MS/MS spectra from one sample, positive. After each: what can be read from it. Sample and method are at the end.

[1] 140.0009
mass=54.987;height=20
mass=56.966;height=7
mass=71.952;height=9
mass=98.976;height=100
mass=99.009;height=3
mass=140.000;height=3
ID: Likely inorganic or metal-containing ion. Observed at 0.1 min.

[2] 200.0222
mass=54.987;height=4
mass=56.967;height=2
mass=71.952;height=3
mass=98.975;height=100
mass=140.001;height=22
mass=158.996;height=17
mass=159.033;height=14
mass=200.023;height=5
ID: Likely calcium adduct ion: CaC6H10NO4+. Observed at 0.1 min.

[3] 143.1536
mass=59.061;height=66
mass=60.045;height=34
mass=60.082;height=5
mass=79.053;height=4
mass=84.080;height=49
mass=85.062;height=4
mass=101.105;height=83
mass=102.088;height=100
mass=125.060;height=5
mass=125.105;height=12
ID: Mass differences fit C3H9N to 84.080. By mass alone: 84.080 C5H10N+, 59.061 C2H7N2+. Observed at 0.2 min.

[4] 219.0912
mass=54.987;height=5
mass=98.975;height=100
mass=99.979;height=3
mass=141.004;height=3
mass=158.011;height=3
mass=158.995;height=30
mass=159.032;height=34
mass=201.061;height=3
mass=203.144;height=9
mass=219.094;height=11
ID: Likely metal adduct ion. Observed at 0.2 min.

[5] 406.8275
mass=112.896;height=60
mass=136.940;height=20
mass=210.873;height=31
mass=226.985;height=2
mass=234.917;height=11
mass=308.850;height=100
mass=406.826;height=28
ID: Likely inorganic or metal-containing ion. Observed at 0.4 min.

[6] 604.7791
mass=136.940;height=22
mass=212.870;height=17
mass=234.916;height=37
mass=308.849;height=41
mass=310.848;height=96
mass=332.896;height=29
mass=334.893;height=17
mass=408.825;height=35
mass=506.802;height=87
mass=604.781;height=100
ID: Likely inorganic or metal-containing ion. Observed at 0.4 min.

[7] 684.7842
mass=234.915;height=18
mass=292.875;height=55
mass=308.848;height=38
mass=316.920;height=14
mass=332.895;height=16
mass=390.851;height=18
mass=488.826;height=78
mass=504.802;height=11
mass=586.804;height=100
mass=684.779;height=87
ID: Likely inorganic or metal-containing ion. Observed at 0.4 min.

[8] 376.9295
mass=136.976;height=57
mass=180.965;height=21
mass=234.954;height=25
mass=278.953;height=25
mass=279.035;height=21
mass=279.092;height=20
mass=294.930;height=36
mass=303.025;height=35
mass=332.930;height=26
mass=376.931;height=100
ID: Likely inorganic or metal-containing ion. Observed at 0.5 min.

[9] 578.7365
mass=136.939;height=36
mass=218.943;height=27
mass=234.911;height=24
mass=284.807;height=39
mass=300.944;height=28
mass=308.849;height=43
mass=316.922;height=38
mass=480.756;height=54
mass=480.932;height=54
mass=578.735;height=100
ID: Likely inorganic or metal-containing ion. Observed at 0.5 min.

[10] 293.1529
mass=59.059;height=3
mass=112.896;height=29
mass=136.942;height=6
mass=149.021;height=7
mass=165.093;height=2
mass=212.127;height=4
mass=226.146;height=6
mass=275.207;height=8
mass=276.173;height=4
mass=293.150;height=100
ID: No annotation. Observed at 0.5 min.

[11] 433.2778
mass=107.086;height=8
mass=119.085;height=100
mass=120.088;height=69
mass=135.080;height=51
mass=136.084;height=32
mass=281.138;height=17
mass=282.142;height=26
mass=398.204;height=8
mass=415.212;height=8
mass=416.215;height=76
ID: By mass alone: 119.085 C9H11+, 107.086 C8H11+. Observed at 0.7 min.

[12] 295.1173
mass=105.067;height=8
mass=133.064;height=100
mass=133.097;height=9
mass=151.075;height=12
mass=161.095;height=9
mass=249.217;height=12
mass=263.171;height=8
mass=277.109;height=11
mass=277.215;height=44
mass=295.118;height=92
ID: Mass differences fit C6H10O5 to 133.064. By mass alone: 133.097 C5H13N2O2+. Observed at 0.8 min.

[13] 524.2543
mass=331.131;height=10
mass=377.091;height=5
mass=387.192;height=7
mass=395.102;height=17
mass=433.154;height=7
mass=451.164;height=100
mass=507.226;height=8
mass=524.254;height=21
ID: Unassigned. Observed at 0.9 min.

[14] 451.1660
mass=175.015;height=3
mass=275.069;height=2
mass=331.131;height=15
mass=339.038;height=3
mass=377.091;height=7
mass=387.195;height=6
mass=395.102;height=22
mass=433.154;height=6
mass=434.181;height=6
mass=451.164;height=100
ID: Mass differences fit H2O to 433.154, C4H8 to 395.102. Observed at 0.9 min.

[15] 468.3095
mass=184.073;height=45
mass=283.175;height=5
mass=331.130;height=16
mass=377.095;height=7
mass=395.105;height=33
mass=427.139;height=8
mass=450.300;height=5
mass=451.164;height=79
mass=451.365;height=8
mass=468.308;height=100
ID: Ion formula C22H47NO7P+; adduct and structure open. Observed at 0.9 min.

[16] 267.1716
mass=80.974;height=3
mass=98.985;height=100 H4O4P+ loss of C12H24
mass=155.046;height=26 C4H12O4P+ loss of C8H16
mass=184.179;height=2
mass=211.105;height=31
mass=231.170;height=2
mass=235.176;height=3
mass=249.177;height=4
mass=249.216;height=4
mass=267.171;height=67 precursor
ID: [M+H]+ of C12H27O4P; best candidate, uncertain: Tributyl phosphate, CCCCOP(=O)(OCCCC)OCCCC. This scan alone may not settle the call. Observed at 1.1 min.
Structure candidates for C12H27O4P [M+H]+, most likely first: Tributyl phosphate, CCCCOP(=O)(OCCCC)OCCCC: 69%; Triisobutyl phosphate, CC(C)COP(=O)(OCC(C)C)OCC(C)C: 5%; not listed: 26%

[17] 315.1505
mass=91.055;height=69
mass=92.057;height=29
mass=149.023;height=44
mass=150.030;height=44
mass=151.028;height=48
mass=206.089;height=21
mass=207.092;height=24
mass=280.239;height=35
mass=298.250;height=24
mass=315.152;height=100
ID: Ion formula probably C19H21O4+. What was isolated is the M+2 isotope of that ion. Observed at 1.1 min.

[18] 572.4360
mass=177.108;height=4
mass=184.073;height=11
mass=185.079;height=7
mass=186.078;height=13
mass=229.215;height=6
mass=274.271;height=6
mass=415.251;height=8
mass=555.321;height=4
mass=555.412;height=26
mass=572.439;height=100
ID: Mass differences fit NH3 to 555.412. Observed at 1.2 min.

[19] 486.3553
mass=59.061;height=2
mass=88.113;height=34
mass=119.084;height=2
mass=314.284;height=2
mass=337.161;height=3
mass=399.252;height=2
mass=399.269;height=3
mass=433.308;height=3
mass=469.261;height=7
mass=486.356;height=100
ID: By mass alone: 88.113 C5H14N+, 59.061 C2H7N2+. Observed at 1.2 min.

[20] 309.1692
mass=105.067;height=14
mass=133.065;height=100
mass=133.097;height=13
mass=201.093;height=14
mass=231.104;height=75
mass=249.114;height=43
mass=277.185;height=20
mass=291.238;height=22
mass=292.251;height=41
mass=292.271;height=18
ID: Ion formula probably C17H25O5+. Observed at 1.2 min.

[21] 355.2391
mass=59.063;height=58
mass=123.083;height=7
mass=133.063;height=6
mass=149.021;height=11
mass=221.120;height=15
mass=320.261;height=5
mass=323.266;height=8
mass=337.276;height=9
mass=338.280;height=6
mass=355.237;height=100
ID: Ion formula probably C22H31N2O2+. Another ion of the same compound would help confirm this. Observed at 1.3 min.

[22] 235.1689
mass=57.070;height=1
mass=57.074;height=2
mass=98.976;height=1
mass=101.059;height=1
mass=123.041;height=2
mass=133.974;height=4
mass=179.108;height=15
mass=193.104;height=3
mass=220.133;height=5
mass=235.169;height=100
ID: C15H23O2+; most likely C15H22O2 as [M+H]+. No structure assigned. Observed at 1.4 min.

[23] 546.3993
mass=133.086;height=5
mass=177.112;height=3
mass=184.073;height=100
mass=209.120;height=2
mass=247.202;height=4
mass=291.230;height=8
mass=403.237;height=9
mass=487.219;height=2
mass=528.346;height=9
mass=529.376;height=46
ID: No annotation. Observed at 1.4 min.

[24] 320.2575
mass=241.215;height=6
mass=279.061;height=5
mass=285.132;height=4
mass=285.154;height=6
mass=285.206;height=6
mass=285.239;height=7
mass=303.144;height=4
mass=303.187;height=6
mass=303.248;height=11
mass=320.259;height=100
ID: Ion formula probably C20H34NO2+. Observed at 1.4 min.

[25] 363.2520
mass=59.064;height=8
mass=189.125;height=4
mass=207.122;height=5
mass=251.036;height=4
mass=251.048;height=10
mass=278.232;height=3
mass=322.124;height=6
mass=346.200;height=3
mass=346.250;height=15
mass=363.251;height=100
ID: Ion formula probably C20H36NaO4+. Another ion of the same compound would help confirm this. Observed at 1.5 min.

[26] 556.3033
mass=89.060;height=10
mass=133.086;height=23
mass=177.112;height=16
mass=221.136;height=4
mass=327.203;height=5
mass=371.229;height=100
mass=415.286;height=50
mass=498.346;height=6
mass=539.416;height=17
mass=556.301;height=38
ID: Mass differences fit C2H8NO4P to 415.286. By mass alone: 89.060 C4H9O2+. Observed at 1.5 min.

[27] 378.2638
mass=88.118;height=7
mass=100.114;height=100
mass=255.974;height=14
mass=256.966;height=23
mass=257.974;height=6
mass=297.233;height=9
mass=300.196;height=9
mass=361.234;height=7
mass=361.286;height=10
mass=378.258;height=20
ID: Ion formula probably C22H36NO4+. This scan alone may not settle the call. Observed at 1.6 min.

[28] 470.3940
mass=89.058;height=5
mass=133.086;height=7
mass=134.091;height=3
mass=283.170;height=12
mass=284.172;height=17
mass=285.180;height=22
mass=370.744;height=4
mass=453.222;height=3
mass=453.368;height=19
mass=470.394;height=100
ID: Ion formula probably C24H54NO7+. What was isolated is the M+2 isotope of that ion. Observed at 1.6 min.

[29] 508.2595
mass=151.111;height=3
mass=165.031;height=5 C5H10O4P+
mass=183.041;height=10
mass=207.171;height=4
mass=229.001;height=56 C5H11O6P2+
mass=285.064;height=3
mass=367.283;height=10 C22H39O4+ loss of CH5NO3P2
mass=379.104;height=10 C15H25O7P2+ loss of C8H19N
mass=435.168;height=100 C19H33O7P2+ loss of C4H11N
mass=491.228;height=75 C23H41O7P2+ loss of NH3
ID: Ion formula probably C23H44NO7P2+. Observed at 1.8 min.

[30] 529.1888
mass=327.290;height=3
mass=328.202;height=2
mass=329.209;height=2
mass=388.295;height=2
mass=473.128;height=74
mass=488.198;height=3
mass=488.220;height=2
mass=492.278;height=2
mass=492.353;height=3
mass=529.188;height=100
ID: Mass differences fit C4H8 to 473.128. Formula candidates: C28H33O8S+ (50% of fragment height). Observed at 1.9 min.

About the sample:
Source: Mus musculus
Run details: health: muscular dystrophy model; method: positive mode; genotype: mdx/mTR mutant; material: tibialis anterior skeletal muscle
Data set: Metabolomics Workbench ST000753 - GNPS - Comparison of the metabolome and lipidome of wild type and mdx/mTR mice
Keywords: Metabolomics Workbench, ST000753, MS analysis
